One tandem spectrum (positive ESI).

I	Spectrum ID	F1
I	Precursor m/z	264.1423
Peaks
84.080|0.06 C5H10N+
86.094|0.04
87.029|0.07
96.041|0.04
97.027|0.07 C5H5O2+
98.058|0.04 C5H8NO+
98.095|0.09 C6H12N+
114.053|0.06 C5H8NO2+
114.089|0.09
116.070|0.04
116.104|0.04
126.087|0.04
128.067|0.04
128.105|0.11 C7H14NO+
131.055|0.10
136.073|0.04
140.106|0.07 C8H14NO+
142.083|0.07
145.069|0.05
150.088|0.04
154.083|0.04
162.088|0.04
182.116|0.22 C10H16NO2+ loss of CH6O4
183.119|0.05
186.056|0.08
188.091|0.04
197.051|0.05
200.126|1.00 C10H18NO3+ loss of CH2O2 + H2O
201.130|0.05
228.123|0.23 C11H18NO4+ loss of 2 H2O
246.130|0.14 C11H20NO5+ loss of H2O
247.133|0.04
$$$$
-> Best ion formula, uncertain: C11H22NO6+. Confidence 0.67. Eluted at 20 s.

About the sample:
Organism or sample type: Homo sapiens
Instrument: impact
Sample metadata: treatment: surgery (ileocolonic resection or colectomy); material: feces; clinical group: Crohn's disease
Data set: SEED Grants - IBD Fecal
